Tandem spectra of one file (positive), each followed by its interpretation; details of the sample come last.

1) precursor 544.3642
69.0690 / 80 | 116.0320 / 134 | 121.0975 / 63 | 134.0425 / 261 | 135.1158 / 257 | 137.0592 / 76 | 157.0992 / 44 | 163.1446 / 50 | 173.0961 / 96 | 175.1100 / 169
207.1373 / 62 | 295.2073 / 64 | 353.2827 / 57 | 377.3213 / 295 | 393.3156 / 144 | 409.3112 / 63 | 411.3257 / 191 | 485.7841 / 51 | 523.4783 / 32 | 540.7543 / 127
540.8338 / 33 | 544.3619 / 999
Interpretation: Tentative composition C32H50NO6+. This scan alone may not settle the call. Estimated probability 0.88. Elutes at 7.9 min.
Peaks: 544.3619 precursor; 411.3257 C28H43O2+ loss of C4H7NO4; 409.3112 C28H41O2+ loss of C4H9NO4; 393.3156 C28H41O+ loss of C4H9NO5; 377.3213 C28H41+ loss of C4H9NO6; 353.2827 C25H37O+ loss of C7H13NO5; 207.1373 C13H19O2+; 175.1100 C12H15O+; 173.0961 C12H13O+; 137.0592 C8H9O2+; 135.1158 C10H15+; 69.0690 C5H9+

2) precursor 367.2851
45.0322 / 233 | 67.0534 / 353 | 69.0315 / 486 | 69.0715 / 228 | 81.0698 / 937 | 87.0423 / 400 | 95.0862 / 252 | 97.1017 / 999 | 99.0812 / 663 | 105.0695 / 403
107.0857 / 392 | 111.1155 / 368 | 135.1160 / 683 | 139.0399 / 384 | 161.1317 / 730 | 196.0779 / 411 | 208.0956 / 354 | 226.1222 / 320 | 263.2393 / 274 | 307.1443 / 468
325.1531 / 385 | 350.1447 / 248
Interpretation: Tentative composition C22H39O4+. Estimated probability 0.55. Elutes at 8.1 min.
Structure candidates for C22H38O4 [M+H]+, most likely first: 0.21 Plakortide N, CCC=CC(CC)CC(=CC1(CC)CC(CC)C(CC(=O)O)OO1)CC; 0.07 CC=CC(C)C1OC1(C)C(C)C(CC)C(=O)C(CO)C(C)CC(=O)CC; 0.72 none of these
Peaks: 161.1317 C12H17+; 135.1160 C10H15+; 111.1155 C8H15+; 107.0857 C8H11+; 105.0695 C8H9+; 99.0812 C6H11O+; 97.1017 C7H13+; 95.0862 C7H11+; 81.0698 C6H9+; 67.0534 C5H7+; 45.0322 C2H5O+

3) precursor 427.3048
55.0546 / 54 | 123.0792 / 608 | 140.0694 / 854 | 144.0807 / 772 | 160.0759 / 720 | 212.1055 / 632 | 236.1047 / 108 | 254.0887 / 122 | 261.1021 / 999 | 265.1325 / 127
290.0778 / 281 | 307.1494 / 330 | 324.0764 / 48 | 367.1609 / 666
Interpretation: Low-mass fragments fit 144.0807 C10H10N+, 55.0546 C4H7+. Elutes at 8.3 min.

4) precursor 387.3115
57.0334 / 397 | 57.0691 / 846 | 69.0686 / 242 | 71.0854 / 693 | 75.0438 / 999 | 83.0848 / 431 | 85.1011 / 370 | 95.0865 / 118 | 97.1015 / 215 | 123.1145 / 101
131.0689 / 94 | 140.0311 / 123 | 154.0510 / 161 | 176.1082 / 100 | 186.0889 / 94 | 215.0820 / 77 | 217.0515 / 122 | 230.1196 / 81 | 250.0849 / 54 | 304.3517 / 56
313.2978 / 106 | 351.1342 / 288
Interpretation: C22H43O5+; most likely C22H42O5 as [M+H]+. No structure assigned. Estimated probability 0.80. Elutes at 8.3 min.
Peaks: 131.0689 C6H11O3+; 97.1015 C7H13+; 85.1011 C6H13+; 83.0848 C6H11+; 75.0438 C3H7O2+; 71.0854 C5H11+; 69.0686 C5H9+; 57.0691 C4H9+; 57.0334 C3H5O+

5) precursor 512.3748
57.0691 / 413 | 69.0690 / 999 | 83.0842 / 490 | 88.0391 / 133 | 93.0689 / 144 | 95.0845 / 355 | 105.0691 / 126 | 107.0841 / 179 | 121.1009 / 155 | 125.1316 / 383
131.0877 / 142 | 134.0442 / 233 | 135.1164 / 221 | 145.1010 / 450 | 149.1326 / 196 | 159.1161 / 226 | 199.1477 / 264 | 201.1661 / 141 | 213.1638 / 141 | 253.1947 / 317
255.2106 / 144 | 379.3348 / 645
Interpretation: Tentative composition C32H50NO4+. Estimated probability 0.60. Elutes at 8.4 min.
Structure candidates for C32H49NO4 [M+H]+, most likely first: 0.41 1-(ergostan-3beta-yl)-aspartate, CC(C)C(C)C=CC(C)C1CCC2C3=CC=C4CC(OC(=O)C(N)CC(=O)O)CCC4(C)C3CCC21C; 0.59 none of these
Peaks: 379.3348 C28H43+ loss of C4H7NO4; 255.2106 C19H27+; 253.1947 C19H25+; 213.1638 C16H21+; 199.1477 C15H19+; 159.1161 C12H15+; 149.1326 C11H17+; 145.1010 C11H13+; 135.1164 C10H15+; 134.0442 C4H8NO4+; 125.1316 C9H17+; 121.1009 C9H13+; 107.0841 C8H11+; 105.0691 C8H9+; 95.0845 C7H11+; 93.0689 C7H9+; 88.0391 C3H6NO2+; 83.0842 C6H11+; 69.0690 C5H9+; 57.0691 C4H9+

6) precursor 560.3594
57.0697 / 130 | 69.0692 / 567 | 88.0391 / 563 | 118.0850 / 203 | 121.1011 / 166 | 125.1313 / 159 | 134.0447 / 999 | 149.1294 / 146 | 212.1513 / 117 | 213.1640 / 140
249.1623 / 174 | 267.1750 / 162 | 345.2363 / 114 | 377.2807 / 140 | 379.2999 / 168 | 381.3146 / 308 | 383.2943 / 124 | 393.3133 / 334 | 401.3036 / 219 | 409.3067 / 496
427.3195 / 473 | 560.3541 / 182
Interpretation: C32H50NO7+; most likely C32H49NO7 as [M+H]+. No structure assigned. This scan alone may not settle the call. Estimated probability 0.87. Elutes at 8.5 min.
Peaks: 560.3541 precursor; 427.3195 C28H43O3+ loss of C4H7NO4; 409.3067 C28H41O2+ loss of C4H9NO5; 401.3036 C26H41O3+ loss of C6H9NO4; 393.3133 C28H41O+ loss of C4H9NO6; 383.2943 C26H39O2+ loss of C6H11NO5; 381.3146 C27H41O+ loss of C5H9NO6; 379.2999 C27H39O+ loss of C5H11NO6; 377.2807 C27H37O+ loss of C5H13NO6; 267.1750 C19H23O+; 249.1623 C19H21+; 213.1640 C16H21+; 134.0447 C4H8NO4+; 125.1313 C9H17+; 121.1011 C9H13+; 118.0850 C5H12NO2+; 88.0391 C3H6NO2+; 69.0692 C5H9+; 57.0697 C4H9+

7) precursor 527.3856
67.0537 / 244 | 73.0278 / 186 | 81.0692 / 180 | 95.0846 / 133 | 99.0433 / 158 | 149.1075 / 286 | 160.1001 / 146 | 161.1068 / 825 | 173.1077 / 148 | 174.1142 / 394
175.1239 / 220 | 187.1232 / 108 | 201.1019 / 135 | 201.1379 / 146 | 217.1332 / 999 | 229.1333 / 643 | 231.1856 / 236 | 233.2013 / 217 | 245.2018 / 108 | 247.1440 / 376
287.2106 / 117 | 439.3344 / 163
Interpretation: Tentative formulas, best first: C32H51N2O4+, score 0.76; C25H56N2O7P+, score 0.24. If C32H51N2O4+: fragment formulas: 287.2106 C18H27N2O+, 247.1440 C14H19N2O2+, 245.2018 C16H25N2+, 233.2013 C15H25N2+, 231.1856 C15H23N2+, 229.1333 C14H17N2O+, 217.1332 C13H17N2O+, 201.1379 C13H17N2+, 201.1019 C12H13N2O+, 187.1232 C12H15N2+, 173.1077 C11H13N2+, 161.1068 C10H13N2+, 149.1075 C9H13N2+, 99.0433 C5H7O2+, 95.0846 C7H11+, 81.0692 C6H9+, 73.0278 C3H5O2+, 67.0537 C5H7+. Elutes at 8.5 min.

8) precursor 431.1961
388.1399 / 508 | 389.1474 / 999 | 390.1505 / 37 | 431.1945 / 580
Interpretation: C24H28N2NaO4+; most likely C24H28N2O4 as [M+Na]+. No structure assigned. Another ion of the same compound would help confirm this. Estimated probability 0.82. Elutes at 8.6 min.
Peaks: 431.1945 precursor; 389.1474 C21H22N2NaO4+ loss of C3H6; 388.1399 C21H21N2NaO4+•

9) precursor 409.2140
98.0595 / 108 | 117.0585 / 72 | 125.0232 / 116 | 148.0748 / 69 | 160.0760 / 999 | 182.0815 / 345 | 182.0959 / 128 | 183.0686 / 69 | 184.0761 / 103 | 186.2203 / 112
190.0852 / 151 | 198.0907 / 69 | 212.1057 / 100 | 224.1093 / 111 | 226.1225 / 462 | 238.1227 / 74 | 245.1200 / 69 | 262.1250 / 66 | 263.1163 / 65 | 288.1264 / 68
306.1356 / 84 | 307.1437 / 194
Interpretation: C24H29N2O4+; most likely C24H28N2O4 as [M+H]+. No structure assigned. Estimated probability 0.84. Elutes at 8.6 min.
Peaks: 307.1437 C19H19N2O2+ loss of C5H10O2; 263.1163 C17H15N2O+ loss of C7H14O3; 238.1227 C16H16NO+ loss of C8H13NO3; 226.1225 C15H16NO+ loss of C9H13NO3; 212.1057 C14H14NO+ loss of C10H15NO3; 198.0907 C13H12NO+; 190.0852 C11H12NO2+; 184.0761 C12H10NO+; 182.0959 C13H12N+; 182.0815 C9H12NO3+; 160.0760 C10H10NO+; 148.0748 C9H10NO+; 125.0232 C6H5O3+; 98.0595 C5H8NO+

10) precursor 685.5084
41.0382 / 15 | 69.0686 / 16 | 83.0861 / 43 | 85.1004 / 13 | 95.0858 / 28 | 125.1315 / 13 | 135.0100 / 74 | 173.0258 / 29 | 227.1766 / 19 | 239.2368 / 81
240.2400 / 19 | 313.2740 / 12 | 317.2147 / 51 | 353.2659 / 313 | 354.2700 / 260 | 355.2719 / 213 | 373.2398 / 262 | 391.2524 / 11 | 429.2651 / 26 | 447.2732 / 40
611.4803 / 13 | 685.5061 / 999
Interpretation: Low-mass fragments fit 95.0858 C7H11+, 83.0861 C6H11+, 69.0686 C5H9+. Elutes at 8.7 min.

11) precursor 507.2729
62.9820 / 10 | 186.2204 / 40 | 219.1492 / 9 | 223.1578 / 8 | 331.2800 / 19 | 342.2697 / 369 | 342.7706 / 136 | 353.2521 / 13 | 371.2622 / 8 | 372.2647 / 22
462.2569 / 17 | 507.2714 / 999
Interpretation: Tentative composition C29H40NaO6+. This scan alone may not settle the call. Elutes at 8.8 min.

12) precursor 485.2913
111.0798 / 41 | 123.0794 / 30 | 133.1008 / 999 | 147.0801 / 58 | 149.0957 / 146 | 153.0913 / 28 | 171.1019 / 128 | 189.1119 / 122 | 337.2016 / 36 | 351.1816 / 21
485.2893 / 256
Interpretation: Likely CCCc1ccc(C2OC(C(O)CO)C3OC(c4ccc(CCC)cc4)OC(CCC)C3O2)cc1 (C29H40O6, [M+H]+). Estimated probability 0.72. Elutes at 8.8 min.
Structure candidates for C29H40O6 [M+H]+, most likely first: 0.72 CCCc1ccc(C2OC(C(O)CO)C3OC(c4ccc(CCC)cc4)OC(CCC)C3O2)cc1; 0.28 none of these
Peaks: 485.2893 precursor; 189.1119 C9H17O4+; 171.1019 C9H15O3+; 149.0957 C10H13O+; 147.0801 C10H11O+; 133.1008 C10H13+; 111.0798 C7H11O+

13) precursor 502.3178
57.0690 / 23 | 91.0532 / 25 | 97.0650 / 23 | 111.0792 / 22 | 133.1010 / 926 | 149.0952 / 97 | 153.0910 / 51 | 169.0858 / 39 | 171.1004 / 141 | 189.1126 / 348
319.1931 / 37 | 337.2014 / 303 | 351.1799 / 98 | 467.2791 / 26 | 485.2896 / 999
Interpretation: Tentatively CCCc1ccc(C2OC(C(O)CO)C3OC(c4ccc(CCC)cc4)OC(CCC)C3O2)cc1 (C29H40O6, [M+NH4]+). Estimated probability 0.61. Elutes at 8.9 min.
Structure candidates for C29H40O6 [M+NH4]+, most likely first: 0.61 CCCc1ccc(C2OC(C(O)CO)C3OC(c4ccc(CCC)cc4)OC(CCC)C3O2)cc1; 0.39 none of these
Peaks: 485.2896 C29H41O6+ loss of NH3; 351.1799 C19H27O6+ loss of C10H17N; 337.2014 C19H29O5+ loss of C10H15NO; 189.1126 C9H17O4+; 171.1004 C9H15O3+; 153.0910 C9H13O2+; 149.0952 C10H13O+; 133.1010 C10H13+

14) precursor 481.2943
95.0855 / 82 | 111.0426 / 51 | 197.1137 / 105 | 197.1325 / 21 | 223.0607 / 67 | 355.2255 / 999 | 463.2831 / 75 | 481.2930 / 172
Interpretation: C28H42NaO5+; most likely C28H42O5 as [M+Na]+. No structure assigned. Class: Prenol lipids. Estimated probability 0.80. Elutes at 9.0 min.
Structure candidates for C28H42O5 [M+Na]+, most likely first: 0.30 Chaxine B, CC(C)C(C)C=CC(C)C1CCC2C(=CC(=O)OC3(C)CCC(O)CC3=O)C(=O)CCC21C; 0.05 CC(C)C(C)C=CC(C)C1CCC2C(=CC(=O)OC3CCC(C)(O)C(=O)C3)C(=O)CCC21C; 0.65 none of these
Peaks: 481.2930 precursor; 463.2831 C28H40NaO4+ loss of H2O; 223.0607 C11H11O5+; 197.1137 C9H18NaO3+; 111.0426 C6H7O2+; 95.0855 C7H11+

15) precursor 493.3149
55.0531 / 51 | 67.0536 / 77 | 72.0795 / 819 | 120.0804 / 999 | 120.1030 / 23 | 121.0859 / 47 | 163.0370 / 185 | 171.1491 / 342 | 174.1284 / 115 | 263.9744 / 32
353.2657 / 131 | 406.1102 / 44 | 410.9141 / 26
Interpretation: Low-mass fragments fit 174.1284 C12H16N+, 120.0804 C8H10N+, 72.0795 C4H10N+, 67.0536 C5H7+, 55.0531 C4H7+. Possible markers: 120.0804 (phenylalanine immonium). Elutes at 9.1 min.

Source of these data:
The study covers: Aspergillus parvulus, Aspergillus christenseniae, Talaromyces islandicus, Penicillium cf. griseofulvum
Acquired on: 6545 Q-TOF LC/MS
Title: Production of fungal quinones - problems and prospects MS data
